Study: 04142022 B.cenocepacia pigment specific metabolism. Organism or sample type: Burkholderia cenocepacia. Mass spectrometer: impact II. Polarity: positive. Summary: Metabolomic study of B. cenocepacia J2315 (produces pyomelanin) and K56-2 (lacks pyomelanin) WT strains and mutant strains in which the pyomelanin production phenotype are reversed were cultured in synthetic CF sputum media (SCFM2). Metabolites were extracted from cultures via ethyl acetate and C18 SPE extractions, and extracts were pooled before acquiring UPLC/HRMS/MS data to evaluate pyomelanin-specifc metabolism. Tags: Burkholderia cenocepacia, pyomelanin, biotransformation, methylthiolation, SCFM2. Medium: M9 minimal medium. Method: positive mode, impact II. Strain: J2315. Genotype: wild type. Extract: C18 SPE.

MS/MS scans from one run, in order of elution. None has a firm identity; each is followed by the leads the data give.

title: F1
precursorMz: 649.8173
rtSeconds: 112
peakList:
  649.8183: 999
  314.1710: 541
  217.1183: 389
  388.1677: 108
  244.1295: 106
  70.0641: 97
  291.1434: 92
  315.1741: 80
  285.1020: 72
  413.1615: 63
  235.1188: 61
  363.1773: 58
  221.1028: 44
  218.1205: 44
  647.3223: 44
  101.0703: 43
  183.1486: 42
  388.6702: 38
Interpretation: By mass alone: 101.0703 C4H9N2O+.

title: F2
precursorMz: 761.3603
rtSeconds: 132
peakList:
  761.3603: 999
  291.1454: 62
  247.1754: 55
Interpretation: Best ion formula, uncertain: C29H54N8NaO14+. This ion alone may not settle the call. Confidence 0.56.
Annotated peaks: 761.3603: precursor | 247.1754: C10H23N4O3+

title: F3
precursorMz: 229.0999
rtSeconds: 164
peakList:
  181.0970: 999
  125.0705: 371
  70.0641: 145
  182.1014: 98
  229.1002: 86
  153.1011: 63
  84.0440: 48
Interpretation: Tentatively cyclo(methionylpropyl), CSCCC1NC(=O)C2CCCN2C1=O or a related isomer (C10H16N2O2S, [M+H]+). Confidence 0.60.
Chance of each structure for C10H16N2O2S [M+H]+: cyclo(methionylpropyl), CSCCC1NC(=O)C2CCCN2C1=O, p=0.60 | other, p=0.40
Annotated peaks: 229.1002: precursor | 181.0970: C9H13N2O2+ | 153.1011: C8H13N2O+ | 125.0705: C6H9N2O+ | 84.0440: C4H6NO+ | 70.0641: C4H8N+
